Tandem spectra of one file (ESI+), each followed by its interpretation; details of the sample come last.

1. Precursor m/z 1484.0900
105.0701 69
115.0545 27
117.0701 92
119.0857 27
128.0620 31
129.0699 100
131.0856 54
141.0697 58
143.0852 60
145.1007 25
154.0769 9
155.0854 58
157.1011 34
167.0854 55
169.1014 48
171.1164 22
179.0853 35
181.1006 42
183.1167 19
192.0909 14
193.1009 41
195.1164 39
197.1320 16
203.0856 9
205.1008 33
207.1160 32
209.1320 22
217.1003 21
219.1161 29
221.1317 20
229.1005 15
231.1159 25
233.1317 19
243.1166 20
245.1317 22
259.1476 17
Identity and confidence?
Small ions: 171.1164 C13H15+, 169.1014 C13H13+, 157.1011 C12H13+, 155.0854 C12H11+, 145.1007 C11H13+, 143.0852 C11H11+, 141.0697 C11H9+, 131.0856 C10H11+, 129.0699 C10H9+, 119.0857 C9H11+, 117.0701 C9H9+, 115.0545 C9H7+, 105.0701 C8H9+. No formula scored well. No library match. Retention time: 7.7 min.

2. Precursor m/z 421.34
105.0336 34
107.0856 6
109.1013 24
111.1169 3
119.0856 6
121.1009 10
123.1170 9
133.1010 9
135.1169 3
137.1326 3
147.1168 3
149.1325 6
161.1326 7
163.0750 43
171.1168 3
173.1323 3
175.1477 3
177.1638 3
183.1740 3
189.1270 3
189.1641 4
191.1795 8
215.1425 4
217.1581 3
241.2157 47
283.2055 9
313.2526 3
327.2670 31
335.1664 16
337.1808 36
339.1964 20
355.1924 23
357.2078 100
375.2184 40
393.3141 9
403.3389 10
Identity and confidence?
Small ions: 161.1326 C12H17+, 149.1325 C11H17+, 133.1010 C10H13+, 123.1170 C9H15+, 119.0856 C9H11+, 109.1013 C8H13+, 107.0856 C8H11+. No formula scored well. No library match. Retention time: 7.5 min.

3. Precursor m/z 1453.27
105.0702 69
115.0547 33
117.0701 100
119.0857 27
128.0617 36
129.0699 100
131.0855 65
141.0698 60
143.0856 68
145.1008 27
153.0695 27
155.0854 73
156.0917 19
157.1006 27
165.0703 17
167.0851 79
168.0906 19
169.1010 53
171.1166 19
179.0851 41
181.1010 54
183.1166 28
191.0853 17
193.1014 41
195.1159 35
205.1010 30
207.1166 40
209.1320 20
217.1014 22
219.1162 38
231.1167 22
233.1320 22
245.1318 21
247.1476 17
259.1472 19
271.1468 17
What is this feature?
Small ions: 171.1166 C13H15+, 169.1010 C13H13+, 165.0703 C13H9+, 157.1006 C12H13+, 155.0854 C12H11+, 145.1008 C11H13+, 143.0856 C11H11+, 141.0698 C11H9+, 131.0855 C10H11+, 129.0699 C10H9+, 119.0857 C9H11+, 117.0701 C9H9+, 115.0547 C9H7+, 105.0702 C8H9+. No formula scored well. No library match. Retention time: 7.8 min.

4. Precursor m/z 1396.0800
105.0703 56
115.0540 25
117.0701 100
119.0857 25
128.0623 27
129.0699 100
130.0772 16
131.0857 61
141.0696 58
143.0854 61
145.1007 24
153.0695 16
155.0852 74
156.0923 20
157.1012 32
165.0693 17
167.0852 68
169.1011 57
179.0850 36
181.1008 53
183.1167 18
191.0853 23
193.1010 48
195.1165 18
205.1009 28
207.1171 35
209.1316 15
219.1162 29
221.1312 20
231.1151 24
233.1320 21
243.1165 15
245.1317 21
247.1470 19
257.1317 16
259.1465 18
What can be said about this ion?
Small ions: 169.1011 C13H13+, 157.1012 C12H13+, 155.0852 C12H11+, 145.1007 C11H13+, 143.0854 C11H11+, 141.0696 C11H9+, 131.0857 C10H11+, 129.0699 C10H9+, 119.0857 C9H11+, 117.0701 C9H9+, 115.0540 C9H7+, 105.0703 C8H9+. No formula scored well. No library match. Retention time: 7.7 min.

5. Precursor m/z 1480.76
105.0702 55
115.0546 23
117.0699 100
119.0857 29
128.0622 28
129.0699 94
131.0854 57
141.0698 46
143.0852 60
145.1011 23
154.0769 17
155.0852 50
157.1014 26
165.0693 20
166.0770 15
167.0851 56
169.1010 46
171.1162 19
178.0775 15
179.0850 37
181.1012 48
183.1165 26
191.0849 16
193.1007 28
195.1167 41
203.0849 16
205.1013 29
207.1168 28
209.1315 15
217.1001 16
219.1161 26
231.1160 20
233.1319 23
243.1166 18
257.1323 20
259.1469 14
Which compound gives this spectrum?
Small ions: 171.1162 C13H15+, 169.1010 C13H13+, 157.1014 C12H13+, 155.0852 C12H11+, 145.1011 C11H13+, 143.0852 C11H11+, 141.0698 C11H9+, 131.0854 C10H11+, 129.0699 C10H9+, 119.0857 C9H11+, 117.0699 C9H9+, 115.0546 C9H7+, 105.0702 C8H9+. No formula scored well. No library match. Retention time: 7.7 min.

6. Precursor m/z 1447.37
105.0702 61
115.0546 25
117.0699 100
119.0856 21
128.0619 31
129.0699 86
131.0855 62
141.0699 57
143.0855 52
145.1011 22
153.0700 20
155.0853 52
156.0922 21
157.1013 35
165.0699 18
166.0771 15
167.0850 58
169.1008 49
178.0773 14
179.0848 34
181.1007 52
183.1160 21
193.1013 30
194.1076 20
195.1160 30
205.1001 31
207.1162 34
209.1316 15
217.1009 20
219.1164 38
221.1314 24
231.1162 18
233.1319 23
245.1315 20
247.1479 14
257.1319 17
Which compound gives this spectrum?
Small ions: 169.1008 C13H13+, 157.1013 C12H13+, 155.0853 C12H11+, 145.1011 C11H13+, 143.0855 C11H11+, 141.0699 C11H9+, 131.0855 C10H11+, 129.0699 C10H9+, 119.0856 C9H11+, 117.0699 C9H9+, 115.0546 C9H7+, 105.0702 C8H9+. No formula scored well. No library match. Retention time: 7.8 min.

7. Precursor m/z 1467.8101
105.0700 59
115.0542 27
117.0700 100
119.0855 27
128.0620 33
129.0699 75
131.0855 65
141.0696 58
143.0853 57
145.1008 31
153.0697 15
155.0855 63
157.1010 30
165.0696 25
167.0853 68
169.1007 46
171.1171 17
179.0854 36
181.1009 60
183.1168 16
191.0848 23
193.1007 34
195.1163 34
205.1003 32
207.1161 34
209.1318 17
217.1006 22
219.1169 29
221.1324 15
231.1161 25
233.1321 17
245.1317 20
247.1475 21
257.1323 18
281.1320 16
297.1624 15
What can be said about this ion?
Small ions: 171.1171 C13H15+, 169.1007 C13H13+, 157.1010 C12H13+, 155.0855 C12H11+, 145.1008 C11H13+, 143.0853 C11H11+, 141.0696 C11H9+, 131.0855 C10H11+, 129.0699 C10H9+, 119.0855 C9H11+, 117.0700 C9H9+, 115.0542 C9H7+, 105.0700 C8H9+. No formula scored well. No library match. Retention time: 7.6 min.

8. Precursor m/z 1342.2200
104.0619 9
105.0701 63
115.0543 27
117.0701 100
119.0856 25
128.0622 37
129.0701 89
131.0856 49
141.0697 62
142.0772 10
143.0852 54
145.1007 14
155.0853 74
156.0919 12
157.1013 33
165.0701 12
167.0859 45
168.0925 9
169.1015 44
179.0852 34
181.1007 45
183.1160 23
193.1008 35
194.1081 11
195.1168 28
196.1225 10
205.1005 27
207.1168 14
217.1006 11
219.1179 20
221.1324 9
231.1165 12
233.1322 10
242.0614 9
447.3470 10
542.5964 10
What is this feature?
Small ions: 169.1015 C13H13+, 167.0859 C13H11+, 157.1013 C12H13+, 155.0853 C12H11+, 145.1007 C11H13+, 143.0852 C11H11+, 141.0697 C11H9+, 131.0856 C10H11+, 129.0701 C10H9+, 119.0856 C9H11+, 117.0701 C9H9+, 115.0543 C9H7+, 105.0701 C8H9+. No formula scored well. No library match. Retention time: 7.8 min.

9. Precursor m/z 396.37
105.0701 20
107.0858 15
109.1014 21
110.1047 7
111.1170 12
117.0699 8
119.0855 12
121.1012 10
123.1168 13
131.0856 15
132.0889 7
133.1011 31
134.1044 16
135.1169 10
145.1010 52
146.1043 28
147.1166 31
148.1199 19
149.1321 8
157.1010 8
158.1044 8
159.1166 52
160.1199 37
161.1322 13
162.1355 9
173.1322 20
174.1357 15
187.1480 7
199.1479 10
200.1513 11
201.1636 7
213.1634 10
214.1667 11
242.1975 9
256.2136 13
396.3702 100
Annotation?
Best ion formula, uncertain: C29H47+. Class: Steroids and steroid derivatives. What was isolated is the M+1 isotope of that ion. Retention time: 7.6 min.

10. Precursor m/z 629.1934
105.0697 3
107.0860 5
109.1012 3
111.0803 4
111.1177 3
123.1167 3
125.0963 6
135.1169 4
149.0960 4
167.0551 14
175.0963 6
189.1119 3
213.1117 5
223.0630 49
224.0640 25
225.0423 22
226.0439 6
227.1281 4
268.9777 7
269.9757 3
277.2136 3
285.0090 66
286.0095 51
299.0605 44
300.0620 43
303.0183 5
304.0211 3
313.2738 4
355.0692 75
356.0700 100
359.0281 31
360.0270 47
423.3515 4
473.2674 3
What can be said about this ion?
Reads as siloxane background ion. Retention time: 7.5 min.

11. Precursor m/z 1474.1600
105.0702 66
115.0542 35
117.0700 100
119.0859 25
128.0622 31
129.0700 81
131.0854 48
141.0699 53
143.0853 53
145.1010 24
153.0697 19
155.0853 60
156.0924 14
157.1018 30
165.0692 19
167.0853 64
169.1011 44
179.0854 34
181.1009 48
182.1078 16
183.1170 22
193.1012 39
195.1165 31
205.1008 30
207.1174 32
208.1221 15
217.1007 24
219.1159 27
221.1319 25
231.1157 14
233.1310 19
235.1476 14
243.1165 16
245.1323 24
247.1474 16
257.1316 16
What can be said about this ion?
Small ions: 169.1011 C13H13+, 155.0853 C12H11+, 145.1010 C11H13+, 143.0853 C11H11+, 141.0699 C11H9+, 131.0854 C10H11+, 129.0700 C10H9+, 119.0859 C9H11+, 117.0700 C9H9+, 115.0542 C9H7+, 105.0702 C8H9+. No formula scored well. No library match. Retention time: 7.7 min.

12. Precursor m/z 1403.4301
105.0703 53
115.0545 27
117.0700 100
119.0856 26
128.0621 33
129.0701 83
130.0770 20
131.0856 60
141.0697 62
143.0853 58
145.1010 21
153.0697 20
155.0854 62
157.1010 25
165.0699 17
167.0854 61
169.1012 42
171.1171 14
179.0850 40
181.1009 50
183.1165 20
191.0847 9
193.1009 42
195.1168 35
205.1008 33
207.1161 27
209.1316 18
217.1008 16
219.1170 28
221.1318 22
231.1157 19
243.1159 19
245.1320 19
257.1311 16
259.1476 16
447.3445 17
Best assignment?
Small ions: 171.1171 C13H15+, 169.1012 C13H13+, 157.1010 C12H13+, 155.0854 C12H11+, 145.1010 C11H13+, 143.0853 C11H11+, 141.0697 C11H9+, 131.0856 C10H11+, 129.0701 C10H9+, 119.0856 C9H11+, 117.0700 C9H9+, 115.0545 C9H7+, 105.0703 C8H9+. No formula scored well. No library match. Retention time: 7.7 min.

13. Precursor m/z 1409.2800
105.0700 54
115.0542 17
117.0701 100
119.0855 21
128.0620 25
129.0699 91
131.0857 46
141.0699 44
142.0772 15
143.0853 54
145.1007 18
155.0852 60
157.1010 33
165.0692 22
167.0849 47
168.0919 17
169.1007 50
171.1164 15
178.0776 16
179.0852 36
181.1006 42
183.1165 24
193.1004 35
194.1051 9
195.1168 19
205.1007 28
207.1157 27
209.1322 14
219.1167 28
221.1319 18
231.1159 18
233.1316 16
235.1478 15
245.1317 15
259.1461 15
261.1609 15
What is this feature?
Small ions: 171.1164 C13H15+, 169.1007 C13H13+, 157.1010 C12H13+, 155.0852 C12H11+, 145.1007 C11H13+, 143.0853 C11H11+, 141.0699 C11H9+, 131.0857 C10H11+, 129.0699 C10H9+, 119.0855 C9H11+, 117.0701 C9H9+, 115.0542 C9H7+, 105.0700 C8H9+. No formula scored well. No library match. Retention time: 7.6 min.

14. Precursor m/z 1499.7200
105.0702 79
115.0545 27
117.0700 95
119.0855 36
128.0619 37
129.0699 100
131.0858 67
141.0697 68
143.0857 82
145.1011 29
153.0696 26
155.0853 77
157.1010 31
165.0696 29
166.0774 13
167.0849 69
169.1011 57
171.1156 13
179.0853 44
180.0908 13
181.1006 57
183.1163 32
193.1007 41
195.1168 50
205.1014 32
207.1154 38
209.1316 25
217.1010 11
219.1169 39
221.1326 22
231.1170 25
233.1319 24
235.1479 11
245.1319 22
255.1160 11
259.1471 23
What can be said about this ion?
Small ions: 169.1011 C13H13+, 157.1010 C12H13+, 155.0853 C12H11+, 145.1011 C11H13+, 143.0857 C11H11+, 141.0697 C11H9+, 131.0858 C10H11+, 129.0699 C10H9+, 119.0855 C9H11+, 117.0700 C9H9+, 115.0545 C9H7+, 105.0702 C8H9+. No formula scored well. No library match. Retention time: 7.6 min.

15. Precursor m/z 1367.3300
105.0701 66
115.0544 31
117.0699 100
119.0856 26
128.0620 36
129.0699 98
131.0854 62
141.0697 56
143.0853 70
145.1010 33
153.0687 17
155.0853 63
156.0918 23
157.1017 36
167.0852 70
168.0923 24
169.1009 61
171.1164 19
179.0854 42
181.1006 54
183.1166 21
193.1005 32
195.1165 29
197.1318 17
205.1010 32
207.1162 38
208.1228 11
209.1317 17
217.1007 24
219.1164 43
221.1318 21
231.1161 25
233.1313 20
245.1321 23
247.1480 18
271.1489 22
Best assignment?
Small ions: 171.1164 C13H15+, 169.1009 C13H13+, 157.1017 C12H13+, 155.0853 C12H11+, 145.1010 C11H13+, 143.0853 C11H11+, 141.0697 C11H9+, 131.0854 C10H11+, 129.0699 C10H9+, 119.0856 C9H11+, 117.0699 C9H9+, 115.0544 C9H7+, 105.0701 C8H9+. No formula scored well. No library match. Retention time: 7.7 min.

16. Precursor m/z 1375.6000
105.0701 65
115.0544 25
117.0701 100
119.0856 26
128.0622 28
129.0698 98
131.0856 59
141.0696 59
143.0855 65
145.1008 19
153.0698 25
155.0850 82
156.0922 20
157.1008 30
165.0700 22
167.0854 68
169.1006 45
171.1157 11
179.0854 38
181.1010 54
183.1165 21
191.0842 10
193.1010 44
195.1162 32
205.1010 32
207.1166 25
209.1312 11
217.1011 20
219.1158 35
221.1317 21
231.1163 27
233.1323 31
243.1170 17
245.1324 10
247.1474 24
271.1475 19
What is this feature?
Small ions: 169.1006 C13H13+, 157.1008 C12H13+, 155.0850 C12H11+, 145.1008 C11H13+, 143.0855 C11H11+, 141.0696 C11H9+, 131.0856 C10H11+, 129.0698 C10H9+, 119.0856 C9H11+, 117.0701 C9H9+, 115.0544 C9H7+, 105.0701 C8H9+. No formula scored well. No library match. Retention time: 7.6 min.

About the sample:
Organisms in the study include: Homo sapiens, Felis catus
MS platform: qExactive
Preparation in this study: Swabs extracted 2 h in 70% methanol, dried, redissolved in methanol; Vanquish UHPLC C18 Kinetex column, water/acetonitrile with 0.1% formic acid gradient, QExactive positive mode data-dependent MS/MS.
Extract: 70% methanol swab extract
Method: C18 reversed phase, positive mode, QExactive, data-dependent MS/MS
Project: Fermentation Festival Samples GNPS
Keywords: Fermentation
